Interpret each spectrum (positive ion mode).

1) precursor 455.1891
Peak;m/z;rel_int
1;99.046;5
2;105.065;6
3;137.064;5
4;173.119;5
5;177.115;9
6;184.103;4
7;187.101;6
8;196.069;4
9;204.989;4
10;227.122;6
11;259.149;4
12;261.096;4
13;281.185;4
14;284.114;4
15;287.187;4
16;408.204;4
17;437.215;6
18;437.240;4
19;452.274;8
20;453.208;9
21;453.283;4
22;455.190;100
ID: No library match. No confident formula. Fragments with one fitting formula: 105.065 C3H9N2O2+. RT 4.1 min.

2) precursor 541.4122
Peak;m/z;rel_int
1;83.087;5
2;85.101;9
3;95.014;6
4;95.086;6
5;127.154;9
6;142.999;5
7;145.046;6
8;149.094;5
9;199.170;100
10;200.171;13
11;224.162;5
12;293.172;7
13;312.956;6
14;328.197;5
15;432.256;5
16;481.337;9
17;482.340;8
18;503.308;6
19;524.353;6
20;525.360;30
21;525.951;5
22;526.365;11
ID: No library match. No confident formula. Fragments with one fitting formula: 95.086 C7H11+, 95.014 C5H3O2+, 85.101 C6H13+. RT 5.6 min.

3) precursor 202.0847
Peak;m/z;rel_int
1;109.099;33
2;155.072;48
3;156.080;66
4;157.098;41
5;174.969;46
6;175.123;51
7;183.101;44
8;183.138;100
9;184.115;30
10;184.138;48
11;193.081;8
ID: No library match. No confident formula. Precursor loses CH2O2 to 156.080. Fragments with one fitting formula: 156.080 C11H10N+. RT 2.4 min.

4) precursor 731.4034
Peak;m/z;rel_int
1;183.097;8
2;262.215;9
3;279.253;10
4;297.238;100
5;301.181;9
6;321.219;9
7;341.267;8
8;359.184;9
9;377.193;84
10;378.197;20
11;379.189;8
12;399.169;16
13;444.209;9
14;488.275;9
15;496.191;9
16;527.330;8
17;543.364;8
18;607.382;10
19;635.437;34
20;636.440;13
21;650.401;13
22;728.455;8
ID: Composition C32H68NaO12S2+; not identified further. This scan alone may not settle the call. Confidence 0.90. RT 5.9 min.
Peak formulas, by exact mass: m/z 297.238 C16H34NaO3+ | m/z 635.437 C31H64NaO11+ (CH4OS2 lost)

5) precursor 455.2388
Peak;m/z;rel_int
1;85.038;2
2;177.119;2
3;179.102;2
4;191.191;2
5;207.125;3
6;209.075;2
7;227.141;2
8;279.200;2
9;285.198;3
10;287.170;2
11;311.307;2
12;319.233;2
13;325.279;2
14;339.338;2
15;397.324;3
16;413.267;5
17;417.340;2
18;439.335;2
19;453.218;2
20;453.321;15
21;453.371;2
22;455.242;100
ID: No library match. No confident formula. Fragments with one fitting formula: 85.038 C3H5N2O+. RT 7.7 min.

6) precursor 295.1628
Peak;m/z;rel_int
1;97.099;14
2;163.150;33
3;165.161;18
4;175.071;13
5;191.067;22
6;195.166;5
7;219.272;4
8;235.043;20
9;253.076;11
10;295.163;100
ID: Tentative composition C15H23N2O4+. This scan alone may not settle the call. RT 2.2 min.

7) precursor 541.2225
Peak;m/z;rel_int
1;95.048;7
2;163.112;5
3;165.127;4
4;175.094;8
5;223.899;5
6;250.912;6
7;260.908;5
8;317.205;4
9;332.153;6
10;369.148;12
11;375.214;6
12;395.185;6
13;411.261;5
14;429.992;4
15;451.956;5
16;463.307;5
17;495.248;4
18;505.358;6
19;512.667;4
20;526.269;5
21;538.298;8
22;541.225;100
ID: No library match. No confident formula. Fragments with one fitting formula: 163.112 C11H15O+. RT 4.4 min.

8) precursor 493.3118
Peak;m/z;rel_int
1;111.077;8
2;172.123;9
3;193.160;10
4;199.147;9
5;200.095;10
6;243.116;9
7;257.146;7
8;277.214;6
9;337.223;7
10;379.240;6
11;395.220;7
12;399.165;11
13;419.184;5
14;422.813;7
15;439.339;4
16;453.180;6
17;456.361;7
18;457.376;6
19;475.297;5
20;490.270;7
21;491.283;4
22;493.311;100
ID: Composition C26H46NaO7+; not identified further. This ion alone may not settle the call. RT 6.1 min.

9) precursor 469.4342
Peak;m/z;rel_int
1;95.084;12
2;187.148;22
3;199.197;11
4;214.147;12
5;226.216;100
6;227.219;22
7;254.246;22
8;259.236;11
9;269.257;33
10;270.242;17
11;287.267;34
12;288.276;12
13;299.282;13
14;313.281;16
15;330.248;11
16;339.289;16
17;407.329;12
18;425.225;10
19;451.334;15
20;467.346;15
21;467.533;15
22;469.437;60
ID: Tentative composition C28H57N2O3+. Confidence 0.58. RT 7.9 min.
Peak formulas, by exact mass: m/z 95.084 C7H11+ | m/z 187.148 C14H19+ | m/z 226.216 C14H28NO+ | m/z 254.246 C16H32NO+ | m/z 259.236 C14H31N2O2+ | m/z 269.257 C16H33N2O+ | m/z 270.242 C16H32NO2+ | m/z 287.267 C16H35N2O2+ | m/z 339.289 C21H39O3+ | m/z 469.437 precursor

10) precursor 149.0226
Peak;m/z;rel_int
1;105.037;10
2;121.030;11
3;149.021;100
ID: Tentative composition C8H5O3+. This scan alone may not settle the call. RT 4.7 min.

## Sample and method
Source: Homo sapiens
MS platform: maXis
Preparation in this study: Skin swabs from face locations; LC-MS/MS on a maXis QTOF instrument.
Time: day 14, 88 hours after use
Material: facial skin swab
Treatment: Colgate facial cleanser
Dataset: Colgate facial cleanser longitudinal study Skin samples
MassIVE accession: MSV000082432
